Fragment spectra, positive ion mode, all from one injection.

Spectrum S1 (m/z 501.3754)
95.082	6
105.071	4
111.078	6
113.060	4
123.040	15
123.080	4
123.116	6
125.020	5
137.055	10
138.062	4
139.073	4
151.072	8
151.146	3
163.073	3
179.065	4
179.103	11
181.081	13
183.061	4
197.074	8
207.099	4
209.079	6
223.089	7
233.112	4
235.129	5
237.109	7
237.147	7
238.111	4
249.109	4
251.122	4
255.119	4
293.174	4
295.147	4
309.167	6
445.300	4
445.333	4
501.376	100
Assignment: Fragments with one fitting formula: 123.116 C9H15+, 113.060 C6H9O2+. Observed at 364 s.

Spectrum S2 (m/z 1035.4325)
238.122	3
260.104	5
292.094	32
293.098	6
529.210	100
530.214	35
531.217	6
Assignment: Composition C64H60N4NaO8+; not identified further. Some main peaks are unassigned, so the spectrum may be mixed. Observed at 297 s.

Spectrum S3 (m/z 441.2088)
95.083	14
99.043	13	C5H7O2+
109.062	14	C5H10NaO+
121.060	34
123.040	100
123.078	19
125.019	13	C4H6NaO3+
137.056	43
137.094	15	C9H13O+
161.092	13	C9H14NaO+
163.071	23	C8H12NaO2+
164.080	21
165.051	13	C7H10NaO3+
177.089	21
179.065	17
179.103	14	C9H16NaO2+
181.081	68
183.061	33
193.118	14	C10H18NaO2+
195.097	32
197.075	42
209.077	43
221.116	18	C13H17O3+
223.094	26	C12H15O4+
225.071	15	C9H14NaO5+
235.131	19	C14H19O3+
237.108	58
239.085	14
251.127	31	C14H19O4+
255.120	34
267.119	13
283.114	14
311.147	36
381.185	13	C18H30NaO7+ (C2H4O2 lost)
438.406	26
439.202	27
Assignment: Likely formula C20H34O9 ([M+Na]+, ion C20H34NaO9+). A better scan would help confirm this. Confidence 0.81. Observed at 397 s.

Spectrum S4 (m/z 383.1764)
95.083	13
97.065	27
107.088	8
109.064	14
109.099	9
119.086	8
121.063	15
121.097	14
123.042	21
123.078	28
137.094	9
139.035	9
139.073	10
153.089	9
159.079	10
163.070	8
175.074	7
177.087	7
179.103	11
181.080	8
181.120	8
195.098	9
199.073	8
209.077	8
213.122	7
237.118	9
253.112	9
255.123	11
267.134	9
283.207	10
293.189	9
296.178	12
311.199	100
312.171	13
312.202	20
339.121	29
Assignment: Fragments with one fitting formula: 119.086 C9H11+, 97.065 C6H9O+. Observed at 314 s.

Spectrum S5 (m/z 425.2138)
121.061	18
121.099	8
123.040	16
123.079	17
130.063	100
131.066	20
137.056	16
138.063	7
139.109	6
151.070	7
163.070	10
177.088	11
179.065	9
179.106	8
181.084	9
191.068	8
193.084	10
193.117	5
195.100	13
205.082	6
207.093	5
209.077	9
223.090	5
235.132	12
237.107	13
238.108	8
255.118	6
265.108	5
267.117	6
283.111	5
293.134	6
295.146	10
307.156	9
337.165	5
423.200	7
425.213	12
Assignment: Tentative composition C20H34NaO8+. A better scan would help confirm this. Observed at 362 s.

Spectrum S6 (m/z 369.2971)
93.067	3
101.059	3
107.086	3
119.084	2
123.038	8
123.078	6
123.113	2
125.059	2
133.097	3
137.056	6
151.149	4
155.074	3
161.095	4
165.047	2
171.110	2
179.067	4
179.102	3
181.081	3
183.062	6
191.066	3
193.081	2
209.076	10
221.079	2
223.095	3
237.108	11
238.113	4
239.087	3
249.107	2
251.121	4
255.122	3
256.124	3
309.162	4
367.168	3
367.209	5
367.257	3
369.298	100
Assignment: Tentative composition C22H41O4+. A better scan would help confirm this. Observed at 365 s.

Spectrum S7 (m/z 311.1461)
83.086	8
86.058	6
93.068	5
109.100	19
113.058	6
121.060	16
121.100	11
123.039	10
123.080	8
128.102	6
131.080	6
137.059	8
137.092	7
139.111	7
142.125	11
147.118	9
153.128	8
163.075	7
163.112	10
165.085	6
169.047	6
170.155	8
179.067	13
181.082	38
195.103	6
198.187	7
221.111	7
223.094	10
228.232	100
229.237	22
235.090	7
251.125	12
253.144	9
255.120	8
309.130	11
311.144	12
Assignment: Tentative composition C14H24NaO6+. A better scan would help confirm this. Observed at 378 s.

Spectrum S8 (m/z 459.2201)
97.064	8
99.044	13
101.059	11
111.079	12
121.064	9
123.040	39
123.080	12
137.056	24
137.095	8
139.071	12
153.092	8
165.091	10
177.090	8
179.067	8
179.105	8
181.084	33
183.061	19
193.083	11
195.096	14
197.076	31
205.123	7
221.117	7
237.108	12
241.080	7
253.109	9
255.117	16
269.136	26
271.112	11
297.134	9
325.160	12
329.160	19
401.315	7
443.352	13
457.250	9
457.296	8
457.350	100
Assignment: No annotation. Observed at 370 s.

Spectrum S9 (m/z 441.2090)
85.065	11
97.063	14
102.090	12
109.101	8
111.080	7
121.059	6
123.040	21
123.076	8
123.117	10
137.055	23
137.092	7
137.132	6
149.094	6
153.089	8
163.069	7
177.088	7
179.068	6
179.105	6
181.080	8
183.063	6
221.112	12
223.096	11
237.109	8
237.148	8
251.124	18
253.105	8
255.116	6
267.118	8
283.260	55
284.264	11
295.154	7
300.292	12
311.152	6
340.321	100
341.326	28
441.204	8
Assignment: Fragments with one fitting formula: 137.132 C10H17+, 109.101 C8H13+, 85.065 C5H9O+. Observed at 311 s.

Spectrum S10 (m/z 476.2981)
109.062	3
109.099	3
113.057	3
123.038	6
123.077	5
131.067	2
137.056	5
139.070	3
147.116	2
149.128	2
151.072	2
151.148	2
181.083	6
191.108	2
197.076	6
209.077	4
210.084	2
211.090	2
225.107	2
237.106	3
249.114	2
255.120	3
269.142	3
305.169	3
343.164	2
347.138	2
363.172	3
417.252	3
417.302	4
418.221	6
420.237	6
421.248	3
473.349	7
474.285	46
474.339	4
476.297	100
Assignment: Tentative composition C25H43NNaO6+. A better scan would help confirm this. Observed at 353 s.

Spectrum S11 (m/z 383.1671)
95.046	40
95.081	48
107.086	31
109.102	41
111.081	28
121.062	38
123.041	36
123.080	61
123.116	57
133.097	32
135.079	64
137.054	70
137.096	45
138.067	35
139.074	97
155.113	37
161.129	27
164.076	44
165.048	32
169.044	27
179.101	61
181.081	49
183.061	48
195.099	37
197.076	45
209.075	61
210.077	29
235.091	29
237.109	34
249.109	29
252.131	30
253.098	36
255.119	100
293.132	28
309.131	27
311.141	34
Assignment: Tentative composition C19H27O8+. A better scan would help confirm this. Some main peaks are unassigned, so the spectrum may be mixed. Observed at 338 s.

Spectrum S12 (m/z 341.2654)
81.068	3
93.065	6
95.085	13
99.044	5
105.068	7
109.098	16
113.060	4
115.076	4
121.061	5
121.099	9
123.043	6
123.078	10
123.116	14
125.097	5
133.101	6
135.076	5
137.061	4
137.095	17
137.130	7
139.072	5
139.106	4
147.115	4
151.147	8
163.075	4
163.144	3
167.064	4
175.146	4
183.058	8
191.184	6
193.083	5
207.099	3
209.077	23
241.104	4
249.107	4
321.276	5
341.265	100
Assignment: Fragments with one fitting formula: 151.147 C11H19+, 133.101 C10H13+, 123.116 C9H15+, 115.076 C6H11O2+, 113.060 C6H9O2+, 95.085 C7H11+. Observed at 334 s.

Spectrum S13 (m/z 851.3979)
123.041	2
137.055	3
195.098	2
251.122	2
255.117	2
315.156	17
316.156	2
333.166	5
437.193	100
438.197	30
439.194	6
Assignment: Tentative composition C48H60NaO12+. Confidence 0.79. Observed at 288 s.

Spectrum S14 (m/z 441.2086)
95.083	23
97.062	48	C4H10NaO+
109.099	23
111.042	29
113.060	37
115.074	31	C6H11O2+
121.061	29	C6H10NaO+
123.040	100
123.079	72
123.119	23
137.056	66
138.061	32
164.079	42
177.087	51	C9H14NaO2+
179.067	34	C8H12NaO3+
179.108	48
181.082	63
183.062	29
189.089	22	C12H13O2+
197.077	46
209.076	41
211.089	23
221.111	24
237.111	66
237.140	23
251.090	37
251.122	28	C12H20NaO4+
253.105	38
255.118	56
267.117	29	C12H20NaO5+
267.147	28
295.151	36
309.124	26
311.156	35
380.395	22
438.404	32
Assignment: Likely formula C20H34O9 ([M+Na]+, ion C20H34NaO9+). A better scan would help confirm this. Confidence 0.71. Observed at 354 s.

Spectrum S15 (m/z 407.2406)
109.060	6
109.098	7
121.062	4	C6H10NaO+
121.100	10	C9H13+
123.042	5
123.081	11
145.101	5	C11H13+
151.147	4	C11H19+
165.124	4	C9H18NaO+
179.071	6
181.081	7
195.100	4
203.103	4	C11H16NaO2+
205.157	4	C14H21O+
219.098	4	C11H16NaO3+
223.092	9	C10H16NaO4+
235.094	4	C11H16NaO4+
237.107	8
251.118	6
277.138	5	C14H22NaO4+
293.173	4	C17H25O4+
351.180	8
392.171	4
407.240	100	C21H36NaO6+ precursor
Assignment: Tentative composition C21H36NaO6+. A better scan would help confirm this. Confidence 0.78. Observed at 357 s.

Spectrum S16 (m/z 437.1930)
95.084	2
119.083	2
123.081	3
131.083	2
145.025	5	C7H6NaO2+
145.099	2
187.148	6	C14H19+
188.149	2
191.102	2
215.140	4
233.154	6
315.156	100
316.161	17
333.166	15
334.168	5
437.194	74	C24H30NaO6+ precursor
Assignment: Tentative composition C24H30NaO6+. Confidence 0.80. Observed at 288 s.

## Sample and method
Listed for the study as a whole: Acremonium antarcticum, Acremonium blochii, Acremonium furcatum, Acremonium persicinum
Mass spectrometer: impact HD
Preparation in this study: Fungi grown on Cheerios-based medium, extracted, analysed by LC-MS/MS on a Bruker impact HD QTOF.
Method: LC-MS/MS, Bruker impact HD
Medium: Cheerios-based medium
Title: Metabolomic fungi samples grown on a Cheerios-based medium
Keywords: Metabolomic, fungi, Microbes, Cheerios
